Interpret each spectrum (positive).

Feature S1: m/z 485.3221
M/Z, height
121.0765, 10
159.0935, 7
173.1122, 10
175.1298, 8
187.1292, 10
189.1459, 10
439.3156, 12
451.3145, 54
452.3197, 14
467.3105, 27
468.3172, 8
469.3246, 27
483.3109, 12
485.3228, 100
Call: Mass differences fit H2O to 467.3105, CH2O2 to 439.3156. Low-mass fragments fit 121.0765 C7H9N2+. Observed at 4.7 min.

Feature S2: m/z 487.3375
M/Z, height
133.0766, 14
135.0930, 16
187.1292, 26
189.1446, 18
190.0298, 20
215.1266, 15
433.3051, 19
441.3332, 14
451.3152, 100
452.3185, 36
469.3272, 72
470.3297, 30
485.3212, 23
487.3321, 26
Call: Mass differences fit 2 H2O to 451.3152, 3 H2O to 433.3051. Observed at 4.8 min.

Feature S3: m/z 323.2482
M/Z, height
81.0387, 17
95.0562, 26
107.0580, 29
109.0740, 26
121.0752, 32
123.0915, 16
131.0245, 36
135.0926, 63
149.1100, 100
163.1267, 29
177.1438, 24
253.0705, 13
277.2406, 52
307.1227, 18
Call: Low-mass fragments fit 123.0915 C7H11N2+. Observed at 4.8 min.

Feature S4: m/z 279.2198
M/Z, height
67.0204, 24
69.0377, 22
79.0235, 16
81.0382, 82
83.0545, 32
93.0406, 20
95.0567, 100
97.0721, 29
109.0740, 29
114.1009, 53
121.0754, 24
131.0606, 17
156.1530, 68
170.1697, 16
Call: Not annotated. Observed at 5.1 min.

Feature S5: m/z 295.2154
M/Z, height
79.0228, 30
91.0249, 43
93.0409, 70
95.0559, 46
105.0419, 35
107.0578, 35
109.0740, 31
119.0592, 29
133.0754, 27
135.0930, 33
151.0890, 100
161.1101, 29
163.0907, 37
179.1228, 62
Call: Not annotated. Observed at 5.2 min.

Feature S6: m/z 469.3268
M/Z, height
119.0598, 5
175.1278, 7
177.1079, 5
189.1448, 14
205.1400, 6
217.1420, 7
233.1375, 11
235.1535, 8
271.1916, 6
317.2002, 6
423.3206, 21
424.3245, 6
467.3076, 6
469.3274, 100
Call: Mass differences fit CH2O2 to 423.3206. Observed at 5.3 min.

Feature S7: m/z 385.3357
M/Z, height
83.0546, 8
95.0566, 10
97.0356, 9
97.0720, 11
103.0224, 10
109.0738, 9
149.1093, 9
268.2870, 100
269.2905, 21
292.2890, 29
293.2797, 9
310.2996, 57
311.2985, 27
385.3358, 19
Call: Unknown. Observed at 5.5 min.

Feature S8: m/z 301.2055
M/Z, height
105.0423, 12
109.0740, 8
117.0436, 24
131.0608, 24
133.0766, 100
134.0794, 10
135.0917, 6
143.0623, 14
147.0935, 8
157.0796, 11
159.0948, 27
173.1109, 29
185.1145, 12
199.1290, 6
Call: Unassigned. Observed at 5.5 min.

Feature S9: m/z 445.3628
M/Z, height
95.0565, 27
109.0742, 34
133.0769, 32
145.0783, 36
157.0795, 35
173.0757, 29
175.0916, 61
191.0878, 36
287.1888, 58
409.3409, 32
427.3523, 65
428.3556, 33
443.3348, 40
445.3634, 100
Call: Mass differences fit H2O to 427.3523, 2 H2O to 409.3409. Observed at 5.5 min.

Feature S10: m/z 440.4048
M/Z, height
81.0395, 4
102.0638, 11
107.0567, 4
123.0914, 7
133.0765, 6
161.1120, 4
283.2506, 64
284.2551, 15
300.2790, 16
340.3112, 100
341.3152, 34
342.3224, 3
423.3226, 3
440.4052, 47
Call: Low-mass fragments fit 133.0765 C8H9N2+, 123.0914 C7H11N2+. Observed at 5.6 min.

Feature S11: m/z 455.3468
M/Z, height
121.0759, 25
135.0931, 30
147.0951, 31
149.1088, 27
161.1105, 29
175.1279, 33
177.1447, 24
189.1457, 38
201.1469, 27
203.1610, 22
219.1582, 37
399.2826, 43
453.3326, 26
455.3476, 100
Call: Mass differences fit C4H8 to 399.2826. Low-mass fragments fit 121.0759 C7H9N2+. Observed at 5.6 min.

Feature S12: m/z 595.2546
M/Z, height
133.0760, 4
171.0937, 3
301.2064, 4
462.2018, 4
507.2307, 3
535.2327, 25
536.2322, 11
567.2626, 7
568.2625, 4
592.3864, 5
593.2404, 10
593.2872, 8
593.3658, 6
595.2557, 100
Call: Mass differences fit C2H4O2 to 535.2327. Low-mass fragments fit 133.0760 C8H9N2+. Observed at 5.7 min.

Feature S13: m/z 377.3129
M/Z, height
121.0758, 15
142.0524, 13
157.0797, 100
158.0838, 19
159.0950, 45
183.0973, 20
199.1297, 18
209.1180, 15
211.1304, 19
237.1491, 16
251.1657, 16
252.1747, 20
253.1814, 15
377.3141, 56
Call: Low-mass fragments fit 121.0758 C7H9N2+. Observed at 5.9 min.

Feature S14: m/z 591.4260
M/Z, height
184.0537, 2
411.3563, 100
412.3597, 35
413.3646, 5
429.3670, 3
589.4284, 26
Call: Ion formula probably C35H59O7+. This scan alone may not settle the call. Much of the strong signal is not assigned to this ion. Observed at 6.0 min.

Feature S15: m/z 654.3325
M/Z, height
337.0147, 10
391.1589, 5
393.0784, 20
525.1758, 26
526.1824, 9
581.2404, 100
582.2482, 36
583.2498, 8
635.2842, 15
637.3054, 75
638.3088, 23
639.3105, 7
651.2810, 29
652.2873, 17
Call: Ion formula probably C33H54NO8P2+. This spectrum alone may not be enough to confirm it. Observed at 6.1 min.

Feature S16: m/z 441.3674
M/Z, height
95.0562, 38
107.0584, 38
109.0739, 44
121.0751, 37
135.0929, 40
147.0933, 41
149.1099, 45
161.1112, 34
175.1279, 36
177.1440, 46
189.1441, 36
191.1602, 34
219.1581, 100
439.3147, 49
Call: No confident match or formula. Observed at 6.3 min.

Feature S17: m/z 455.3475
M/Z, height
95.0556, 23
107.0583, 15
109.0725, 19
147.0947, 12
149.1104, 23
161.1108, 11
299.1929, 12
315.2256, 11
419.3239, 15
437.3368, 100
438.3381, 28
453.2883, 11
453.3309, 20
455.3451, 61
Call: Mass differences fit H2O to 437.3368. Observed at 6.3 min.

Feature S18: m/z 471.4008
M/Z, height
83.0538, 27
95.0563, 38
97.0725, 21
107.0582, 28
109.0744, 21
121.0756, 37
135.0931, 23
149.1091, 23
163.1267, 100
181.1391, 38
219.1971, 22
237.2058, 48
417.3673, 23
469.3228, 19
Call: Mass differences fit 3 H2O to 417.3673. Low-mass fragments fit 121.0756 C7H9N2+. Observed at 6.3 min.

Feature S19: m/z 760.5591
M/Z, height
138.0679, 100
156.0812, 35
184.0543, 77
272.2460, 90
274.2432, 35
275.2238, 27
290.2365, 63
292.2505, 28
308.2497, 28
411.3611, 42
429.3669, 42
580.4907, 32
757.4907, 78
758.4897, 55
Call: Low-mass fragments fit 156.0812 C11H10N+. Observed at 6.4 min.

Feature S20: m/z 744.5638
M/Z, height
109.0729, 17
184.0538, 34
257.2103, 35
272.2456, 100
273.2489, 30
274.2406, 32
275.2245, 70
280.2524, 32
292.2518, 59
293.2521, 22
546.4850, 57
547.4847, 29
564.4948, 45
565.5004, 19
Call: Ion formula probably C41H78NO10+. Much of the strong signal is not assigned to this ion. Observed at 6.4 min.

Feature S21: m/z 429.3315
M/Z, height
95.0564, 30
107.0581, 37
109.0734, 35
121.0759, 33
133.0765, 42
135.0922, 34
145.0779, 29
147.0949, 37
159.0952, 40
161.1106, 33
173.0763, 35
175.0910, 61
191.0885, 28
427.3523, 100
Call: Low-mass fragments fit 133.0765 C8H9N2+, 121.0759 C7H9N2+. Observed at 6.5 min.

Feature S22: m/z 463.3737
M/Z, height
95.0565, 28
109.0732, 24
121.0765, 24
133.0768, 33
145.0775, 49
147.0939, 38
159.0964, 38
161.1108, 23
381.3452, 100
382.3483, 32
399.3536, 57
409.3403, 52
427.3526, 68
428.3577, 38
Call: Mass differences fit 2 H2O to 427.3526, 3 H2O to 409.3403. Observed at 6.6 min.

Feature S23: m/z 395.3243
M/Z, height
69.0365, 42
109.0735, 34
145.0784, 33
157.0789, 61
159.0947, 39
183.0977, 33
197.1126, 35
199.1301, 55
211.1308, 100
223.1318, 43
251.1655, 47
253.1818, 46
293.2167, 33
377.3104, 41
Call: No confident match or formula. Observed at 6.6 min.

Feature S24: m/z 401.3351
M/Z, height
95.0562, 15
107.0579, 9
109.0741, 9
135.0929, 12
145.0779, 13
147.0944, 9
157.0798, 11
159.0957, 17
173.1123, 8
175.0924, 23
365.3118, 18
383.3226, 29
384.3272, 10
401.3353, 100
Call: Mass differences fit H2O to 383.3226. Observed at 6.6 min.

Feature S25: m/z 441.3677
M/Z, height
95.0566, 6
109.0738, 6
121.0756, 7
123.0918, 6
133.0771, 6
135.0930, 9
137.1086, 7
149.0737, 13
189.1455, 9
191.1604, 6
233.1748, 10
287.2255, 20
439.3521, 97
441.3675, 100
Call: Low-mass fragments fit 123.0918 C7H11N2+, 121.0756 C7H9N2+. Observed at 6.7 min.

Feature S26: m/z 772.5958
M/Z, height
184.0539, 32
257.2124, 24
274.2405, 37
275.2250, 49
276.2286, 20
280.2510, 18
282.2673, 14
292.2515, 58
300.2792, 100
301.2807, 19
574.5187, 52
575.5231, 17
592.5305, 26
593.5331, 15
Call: Mass differences fit C6H12O6 to 592.5305. Observed at 6.8 min.

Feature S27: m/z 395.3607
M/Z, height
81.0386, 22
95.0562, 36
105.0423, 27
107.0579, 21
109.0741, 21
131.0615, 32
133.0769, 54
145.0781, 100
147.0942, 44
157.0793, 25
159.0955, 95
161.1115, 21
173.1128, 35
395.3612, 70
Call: Unassigned. Observed at 6.8 min.

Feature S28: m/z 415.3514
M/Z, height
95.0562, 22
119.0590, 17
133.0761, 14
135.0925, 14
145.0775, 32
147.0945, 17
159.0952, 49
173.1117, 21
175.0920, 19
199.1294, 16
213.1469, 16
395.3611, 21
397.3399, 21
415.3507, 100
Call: Mass differences fit H2O to 397.3399. Low-mass fragments fit 133.0761 C8H9N2+. Observed at 6.8 min.

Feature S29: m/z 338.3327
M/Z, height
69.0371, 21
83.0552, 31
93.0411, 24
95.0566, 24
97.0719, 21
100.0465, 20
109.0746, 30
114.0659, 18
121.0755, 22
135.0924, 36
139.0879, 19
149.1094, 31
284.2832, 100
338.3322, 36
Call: Low-mass fragments fit 114.0659 C4H8N3O+. Observed at 6.9 min.

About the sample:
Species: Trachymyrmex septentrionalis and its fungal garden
MS platform: impact HD
Study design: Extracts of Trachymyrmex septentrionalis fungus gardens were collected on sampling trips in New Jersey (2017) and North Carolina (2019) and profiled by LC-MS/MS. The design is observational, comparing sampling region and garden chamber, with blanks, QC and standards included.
Material: fungus garden
Latitude and longitude as deposited: 39.73 N, 74.69 W
Extract: dichloromethane:methanol 2:1
Project: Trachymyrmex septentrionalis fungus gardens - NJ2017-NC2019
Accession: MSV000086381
